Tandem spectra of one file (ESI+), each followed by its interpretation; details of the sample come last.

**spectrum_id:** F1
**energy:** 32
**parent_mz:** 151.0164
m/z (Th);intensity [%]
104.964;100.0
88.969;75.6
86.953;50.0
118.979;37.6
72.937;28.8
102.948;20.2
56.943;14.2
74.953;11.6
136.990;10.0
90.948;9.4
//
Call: Likely inorganic or metal-containing ion. The spectrum may be mixed. Eluted at 9.8 min.

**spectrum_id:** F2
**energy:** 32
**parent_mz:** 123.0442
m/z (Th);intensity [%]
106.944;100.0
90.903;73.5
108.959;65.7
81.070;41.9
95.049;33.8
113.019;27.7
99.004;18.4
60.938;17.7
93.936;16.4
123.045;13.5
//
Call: Tentative composition C7H7O2+. This spectrum alone may not be enough to confirm it. Some main peaks are unassigned, so the spectrum may be mixed. The spectrum may be mixed. Eluted at 9.8 min.

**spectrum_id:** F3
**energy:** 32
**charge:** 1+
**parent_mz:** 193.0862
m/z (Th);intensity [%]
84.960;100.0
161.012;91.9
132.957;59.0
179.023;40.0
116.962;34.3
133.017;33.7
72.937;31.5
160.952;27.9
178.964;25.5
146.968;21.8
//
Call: Ion formula C11H13O3+; adduct and structure open. This scan alone may not settle the call. Some main peaks are unassigned, so the spectrum may be mixed. The spectrum may be mixed. Eluted at 9.8 min.

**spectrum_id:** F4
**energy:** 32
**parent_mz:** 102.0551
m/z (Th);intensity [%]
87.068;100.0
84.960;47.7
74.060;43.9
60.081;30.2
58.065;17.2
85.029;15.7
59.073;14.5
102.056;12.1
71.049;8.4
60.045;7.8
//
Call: Likely formula C4H7NO2 ([M+H]+, ion C4H8NO2+). The spectrum may be mixed. Eluted at 9.8 min.

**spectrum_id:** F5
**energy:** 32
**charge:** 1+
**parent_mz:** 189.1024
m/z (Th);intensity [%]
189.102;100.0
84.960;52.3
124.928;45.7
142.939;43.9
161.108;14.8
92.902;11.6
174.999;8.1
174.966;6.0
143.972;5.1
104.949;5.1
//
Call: Low-mass fragments fit 161.108 C10H13N2+. The spectrum may be mixed. Eluted at 9.8 min.

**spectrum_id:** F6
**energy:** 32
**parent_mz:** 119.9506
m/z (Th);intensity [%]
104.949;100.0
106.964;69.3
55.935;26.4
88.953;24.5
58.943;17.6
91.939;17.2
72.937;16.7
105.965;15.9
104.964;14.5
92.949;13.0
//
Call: Likely inorganic or metal-containing ion. The spectrum may be mixed. Eluted at 9.8 min.

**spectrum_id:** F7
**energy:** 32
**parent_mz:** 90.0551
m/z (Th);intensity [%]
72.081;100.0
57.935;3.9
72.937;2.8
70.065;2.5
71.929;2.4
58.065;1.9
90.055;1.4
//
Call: Tentative composition C3H8NO2+. Some main peaks are unassigned, so the spectrum may be mixed. The spectrum may be mixed. Eluted at 9.8 min.

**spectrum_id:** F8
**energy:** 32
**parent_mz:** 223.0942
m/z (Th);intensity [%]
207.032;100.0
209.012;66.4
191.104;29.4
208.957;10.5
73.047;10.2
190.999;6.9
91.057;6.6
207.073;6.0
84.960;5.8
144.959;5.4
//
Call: Likely siloxane background ion. The spectrum may be mixed. Eluted at 9.8 min.

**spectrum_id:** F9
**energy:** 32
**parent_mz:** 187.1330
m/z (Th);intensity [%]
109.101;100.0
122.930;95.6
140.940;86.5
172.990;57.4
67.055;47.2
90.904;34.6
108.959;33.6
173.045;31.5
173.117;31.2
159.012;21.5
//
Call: Tentative composition C10H19O3+. This spectrum alone may not be enough to confirm it. Some main peaks are unassigned, so the spectrum may be mixed. The spectrum may be mixed. Eluted at 9.8 min.

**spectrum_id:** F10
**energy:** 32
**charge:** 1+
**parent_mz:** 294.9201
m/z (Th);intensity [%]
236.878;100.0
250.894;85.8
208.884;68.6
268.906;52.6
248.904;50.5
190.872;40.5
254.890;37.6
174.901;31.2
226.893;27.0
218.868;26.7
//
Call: Likely inorganic or metal-containing ion. The spectrum may be mixed. Eluted at 9.8 min.

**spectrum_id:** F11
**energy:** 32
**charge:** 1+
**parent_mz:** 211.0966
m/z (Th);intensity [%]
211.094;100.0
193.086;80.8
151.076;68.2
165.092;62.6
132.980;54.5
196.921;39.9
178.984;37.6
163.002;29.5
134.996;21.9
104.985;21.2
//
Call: Losses from the precursor: H2O to 193.086, CH2O2 to 165.092, C2H4O2 to 151.076. Ranked ion formulas (unconfirmed): C11H15O4+ 0.88. Top candidate: [M+H]+ of C11H14O4. Assuming C11H15O4+: main product ions: 193.086 C11H13O3+, 165.092 C10H13O2+, 151.076 C9H11O2+. The spectrum may be mixed. Eluted at 9.8 min.

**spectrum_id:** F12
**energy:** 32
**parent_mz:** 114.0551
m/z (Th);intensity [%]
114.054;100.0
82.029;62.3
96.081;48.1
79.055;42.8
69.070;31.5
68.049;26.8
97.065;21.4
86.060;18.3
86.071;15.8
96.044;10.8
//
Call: Likely formula C5H7NO2 ([M+H]+, ion C5H8NO2+). The spectrum may be mixed. Eluted at 9.8 min.

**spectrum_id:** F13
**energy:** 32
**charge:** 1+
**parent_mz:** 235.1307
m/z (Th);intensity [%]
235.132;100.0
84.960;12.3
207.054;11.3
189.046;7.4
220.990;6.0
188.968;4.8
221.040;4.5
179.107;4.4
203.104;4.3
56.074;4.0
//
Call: Ion formula C12H20NaO3+; adduct and structure open. This ion alone may not settle the call. The spectrum may be mixed. Eluted at 9.8 min.

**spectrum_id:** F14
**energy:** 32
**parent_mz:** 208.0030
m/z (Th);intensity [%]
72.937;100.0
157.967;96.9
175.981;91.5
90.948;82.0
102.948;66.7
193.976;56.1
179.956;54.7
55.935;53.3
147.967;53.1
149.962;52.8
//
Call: Likely inorganic or metal-containing ion. Eluted at 9.8 min.

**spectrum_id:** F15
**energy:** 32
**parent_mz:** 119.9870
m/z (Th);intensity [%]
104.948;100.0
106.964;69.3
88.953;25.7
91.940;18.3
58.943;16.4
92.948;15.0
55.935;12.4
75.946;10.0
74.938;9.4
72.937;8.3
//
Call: Likely inorganic or metal-containing ion. The spectrum may be mixed. Eluted at 9.8 min.

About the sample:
Organism: Homo sapiens
Instrument: Thermo Q Exactive HF-X Orbitrap
Material: NIST SRM 1950 blood plasma
Run type: standard
Sample: chromatography: Reversed phase; Acquity UPLC HSS T3 C18 (100 x 2.1mm, 1.8um)
Data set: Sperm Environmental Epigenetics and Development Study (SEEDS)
